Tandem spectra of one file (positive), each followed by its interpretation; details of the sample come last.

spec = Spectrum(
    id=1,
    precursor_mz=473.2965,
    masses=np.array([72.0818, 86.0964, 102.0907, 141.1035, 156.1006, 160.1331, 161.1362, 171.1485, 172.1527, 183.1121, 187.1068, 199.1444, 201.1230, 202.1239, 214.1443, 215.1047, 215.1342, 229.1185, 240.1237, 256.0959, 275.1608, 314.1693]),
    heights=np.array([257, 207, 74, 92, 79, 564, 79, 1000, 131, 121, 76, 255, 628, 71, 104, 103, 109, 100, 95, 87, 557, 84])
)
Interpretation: By mass alone: 160.1331 C8H18NO2+, 86.0964 C5H12N+. Often a marker: 86.0964 (leucine or isoleucine immonium); isomers are possible. Retention 226 s.

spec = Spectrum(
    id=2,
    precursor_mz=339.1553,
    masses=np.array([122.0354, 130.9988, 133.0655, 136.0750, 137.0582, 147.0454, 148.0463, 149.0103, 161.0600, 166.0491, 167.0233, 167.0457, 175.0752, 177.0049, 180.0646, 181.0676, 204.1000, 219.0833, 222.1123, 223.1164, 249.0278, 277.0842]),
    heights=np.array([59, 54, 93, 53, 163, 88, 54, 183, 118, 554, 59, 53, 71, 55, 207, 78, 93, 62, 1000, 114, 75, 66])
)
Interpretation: Ion formula probably C16H23N2O6+. Retention 227 s.
Ranked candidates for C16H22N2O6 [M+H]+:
CC(C)CC(Nc1cc(C(=O)O)ccc1O)C(=O)NC(C)C(=O)O (in silico), p=15%
not listed, p=85%
Peak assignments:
133.0655 = C9H9O+
136.0750 = C8H10NO+
161.0600 = C10H9O2+
166.0491 = C8H8NO3+
167.0457 = C7H7N2O3+
175.0752 = C11H11O2+
180.0646 = C9H10NO3+
222.1123 = C12H16NO3+

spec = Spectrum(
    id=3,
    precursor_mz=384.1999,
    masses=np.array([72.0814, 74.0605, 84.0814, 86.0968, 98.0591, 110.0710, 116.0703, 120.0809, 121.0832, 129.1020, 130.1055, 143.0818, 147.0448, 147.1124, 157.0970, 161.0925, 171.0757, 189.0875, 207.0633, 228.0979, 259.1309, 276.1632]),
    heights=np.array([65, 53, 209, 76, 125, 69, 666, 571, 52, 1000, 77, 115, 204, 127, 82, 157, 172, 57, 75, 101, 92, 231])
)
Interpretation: By mass alone: 171.0757 C7H11N2O3+, 157.0970 C7H13N2O2+, 147.1124 C6H15N2O2+, 116.0703 C5H10NO2+, 86.0968 C5H12N+, 84.0814 C5H10N+, 74.0605 C3H8NO+, 72.0814 C4H10N+. Often a marker: 84.0814 (lysine or pipecolate immonium); isomers are possible. Retention 147 s.

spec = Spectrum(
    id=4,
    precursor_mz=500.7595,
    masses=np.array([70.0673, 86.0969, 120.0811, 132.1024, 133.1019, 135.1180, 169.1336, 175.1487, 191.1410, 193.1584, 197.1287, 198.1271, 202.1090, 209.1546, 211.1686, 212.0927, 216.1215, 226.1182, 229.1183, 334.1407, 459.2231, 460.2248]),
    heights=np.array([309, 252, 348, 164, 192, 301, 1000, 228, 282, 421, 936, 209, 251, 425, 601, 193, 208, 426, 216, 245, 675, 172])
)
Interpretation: By mass alone: 169.1336 C9H17N2O+, 133.1019 C10H13+, 132.1024 C6H14NO2+, 86.0969 C5H12N+. Often a marker: 86.0969 (leucine or isoleucine immonium); isomers are possible. Retention 210 s.

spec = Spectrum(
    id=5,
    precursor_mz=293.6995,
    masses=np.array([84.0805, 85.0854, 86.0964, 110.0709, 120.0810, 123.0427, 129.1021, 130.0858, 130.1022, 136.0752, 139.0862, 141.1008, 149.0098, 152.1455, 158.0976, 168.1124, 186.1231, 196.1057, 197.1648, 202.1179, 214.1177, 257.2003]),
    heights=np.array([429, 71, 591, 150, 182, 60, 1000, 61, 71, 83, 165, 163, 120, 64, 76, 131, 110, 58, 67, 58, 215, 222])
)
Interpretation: By mass alone: 86.0964 C5H12N+, 84.0805 C5H10N+. Often a marker: 86.0964 (leucine or isoleucine immonium), 84.0805 (lysine or pipecolate immonium); isomers are possible. Retention 165 s.

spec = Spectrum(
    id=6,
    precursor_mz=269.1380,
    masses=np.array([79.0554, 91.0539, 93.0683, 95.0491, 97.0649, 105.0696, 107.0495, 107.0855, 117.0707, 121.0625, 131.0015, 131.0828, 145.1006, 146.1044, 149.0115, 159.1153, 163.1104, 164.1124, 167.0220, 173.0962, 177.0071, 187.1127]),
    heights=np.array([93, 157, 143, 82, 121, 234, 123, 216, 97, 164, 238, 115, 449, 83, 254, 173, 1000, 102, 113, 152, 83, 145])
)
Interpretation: The ion is C14H21O5+. A better scan would help confirm this. Retention 216 s.

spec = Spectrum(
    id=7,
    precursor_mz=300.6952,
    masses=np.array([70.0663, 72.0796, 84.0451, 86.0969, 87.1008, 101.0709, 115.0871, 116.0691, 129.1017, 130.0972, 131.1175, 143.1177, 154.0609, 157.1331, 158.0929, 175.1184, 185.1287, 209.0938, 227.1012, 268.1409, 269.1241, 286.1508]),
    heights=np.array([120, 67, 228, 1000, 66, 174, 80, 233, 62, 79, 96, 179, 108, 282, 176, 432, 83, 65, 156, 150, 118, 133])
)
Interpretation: By mass alone: 86.0969 C5H12N+, 84.0451 C4H6NO+. Often a marker: 86.0969 (leucine or isoleucine immonium), 84.0451 (glutamate or glutamine fragment); isomers are possible. Retention 139 s.

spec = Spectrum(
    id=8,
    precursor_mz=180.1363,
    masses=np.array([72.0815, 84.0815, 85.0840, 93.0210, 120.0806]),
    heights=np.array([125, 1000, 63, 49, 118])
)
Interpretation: By mass alone: 84.0815 C5H10N+, 72.0815 C4H10N+. Often a marker: 84.0815 (lysine or pipecolate immonium); isomers are possible. Retention 83 s.

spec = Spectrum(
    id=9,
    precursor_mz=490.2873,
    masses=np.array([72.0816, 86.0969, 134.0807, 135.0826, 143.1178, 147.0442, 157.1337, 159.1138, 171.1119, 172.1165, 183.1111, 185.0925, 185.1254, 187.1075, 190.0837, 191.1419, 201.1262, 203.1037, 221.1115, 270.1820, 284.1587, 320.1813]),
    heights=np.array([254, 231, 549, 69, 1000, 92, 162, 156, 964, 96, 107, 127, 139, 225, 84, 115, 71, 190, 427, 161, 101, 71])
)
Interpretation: By mass alone: 157.1337 C8H17N2O+, 143.1178 C7H15N2O+, 134.0807 C5H12NO3+, 86.0969 C5H12N+, 72.0816 C4H10N+. Often a marker: 86.0969 (leucine or isoleucine immonium); isomers are possible. Retention 149 s.

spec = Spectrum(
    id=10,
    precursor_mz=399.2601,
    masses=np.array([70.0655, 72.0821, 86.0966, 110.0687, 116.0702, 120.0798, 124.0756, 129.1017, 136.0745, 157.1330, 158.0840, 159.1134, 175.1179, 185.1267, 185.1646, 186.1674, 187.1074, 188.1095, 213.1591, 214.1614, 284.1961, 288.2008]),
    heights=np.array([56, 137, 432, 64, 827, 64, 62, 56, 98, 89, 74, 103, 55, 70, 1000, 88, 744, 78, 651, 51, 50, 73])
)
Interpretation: [M+H]+ of C19H34N4O5; a weak lead is CCC(C)C(N)C(=O)NC(C)C(=O)NC(C(=O)N1CCCC1C(=O)O)C(C)C or something close to it. Likely class: Polypeptides. Retention 153 s.
Peak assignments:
70.0655 = C4H8N+
86.0966 = C5H12N+
116.0702 = C5H10NO2+
124.0756 = C7H10NO+
129.1017 = C6H13N2O+
157.1330 = C8H17N2O+
159.1134 = C7H15N2O2+
175.1179 = C6H15N4O2+
185.1646 = C10H21N2O+
187.1074 = C8H15N2O3+
213.1591 = C11H21N2O2+
284.1961 = C14H26N3O3+

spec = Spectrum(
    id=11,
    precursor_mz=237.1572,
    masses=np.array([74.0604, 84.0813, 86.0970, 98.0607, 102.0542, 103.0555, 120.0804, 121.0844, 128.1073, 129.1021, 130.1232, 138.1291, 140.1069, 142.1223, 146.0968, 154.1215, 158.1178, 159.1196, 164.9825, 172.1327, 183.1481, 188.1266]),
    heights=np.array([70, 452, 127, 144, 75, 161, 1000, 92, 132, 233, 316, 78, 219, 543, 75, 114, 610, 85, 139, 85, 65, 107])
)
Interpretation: By mass alone: 158.1178 C8H16NO2+, 140.1069 C8H14NO+, 130.1232 C7H16NO+, 128.1073 C7H14NO+, 102.0542 C4H8NO2+, 98.0607 C5H8NO+, 86.0970 C5H12N+, 84.0813 C5H10N+, 74.0604 C3H8NO+. Often a marker: 84.0813 (lysine or pipecolate immonium); isomers are possible. Retention 37 s.

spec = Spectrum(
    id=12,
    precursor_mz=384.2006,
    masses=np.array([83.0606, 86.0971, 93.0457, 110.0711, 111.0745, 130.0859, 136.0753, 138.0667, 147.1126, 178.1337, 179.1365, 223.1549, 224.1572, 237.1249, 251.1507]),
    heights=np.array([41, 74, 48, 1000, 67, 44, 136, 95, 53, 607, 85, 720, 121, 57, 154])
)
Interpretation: By mass alone: 147.1126 C6H15N2O2+, 86.0971 C5H12N+. Retention 81 s.

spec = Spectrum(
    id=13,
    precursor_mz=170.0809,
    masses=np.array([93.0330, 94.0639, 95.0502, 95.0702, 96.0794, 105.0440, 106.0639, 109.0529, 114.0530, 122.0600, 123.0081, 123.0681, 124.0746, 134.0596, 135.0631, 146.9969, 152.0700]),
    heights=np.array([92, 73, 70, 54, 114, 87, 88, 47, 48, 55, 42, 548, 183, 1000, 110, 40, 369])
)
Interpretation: Likely pyridoxine, Cc1ncc(CO)c(CO)c1O (C8H11NO3, [M+H]+). Retention 21 s.
Ranked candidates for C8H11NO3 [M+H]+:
pyridoxine, Cc1ncc(CO)c(CO)c1O, p=88%
not listed, p=12%
Peak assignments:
93.0330 = C6H5O+
122.0600 = C7H8NO+
123.0681 = C7H9NO+•
124.0746 = C7H10NO+
134.0596 = C8H8NO+
152.0700 = C8H10NO2+

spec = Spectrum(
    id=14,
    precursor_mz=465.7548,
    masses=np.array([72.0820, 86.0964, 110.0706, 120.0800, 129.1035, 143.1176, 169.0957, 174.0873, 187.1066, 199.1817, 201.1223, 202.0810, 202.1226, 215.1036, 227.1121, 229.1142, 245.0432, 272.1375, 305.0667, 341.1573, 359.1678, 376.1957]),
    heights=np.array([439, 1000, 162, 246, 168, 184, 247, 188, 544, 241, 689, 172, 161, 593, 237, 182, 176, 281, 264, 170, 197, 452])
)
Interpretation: By mass alone: 110.0706 C5H8N3+, 86.0964 C5H12N+. Often a marker: 110.0706 (histidine immonium), 86.0964 (leucine or isoleucine immonium); isomers are possible. Retention 159 s.

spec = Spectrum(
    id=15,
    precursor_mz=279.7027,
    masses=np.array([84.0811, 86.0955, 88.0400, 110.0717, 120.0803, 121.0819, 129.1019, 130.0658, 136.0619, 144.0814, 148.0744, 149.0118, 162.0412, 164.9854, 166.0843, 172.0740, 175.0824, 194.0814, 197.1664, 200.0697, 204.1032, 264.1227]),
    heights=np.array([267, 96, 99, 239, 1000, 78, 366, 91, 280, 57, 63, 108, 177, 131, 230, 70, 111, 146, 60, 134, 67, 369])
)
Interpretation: No confident match or formula. Retention 58 s.

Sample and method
Source given for the study: food metagenome
Mass spectrometer: maXis
This injection: time: day 12 of fermentation; method: C18 reverse phase, positive ESI, maXis Impact HD; extract: methanol; material: supernatant from fermenting juice; strain: apple variety Ribston Pippen; latitude and longitude as deposited: 33.07 N, 116.59 W
Data set: GFOP - Food - Plate1-26;28
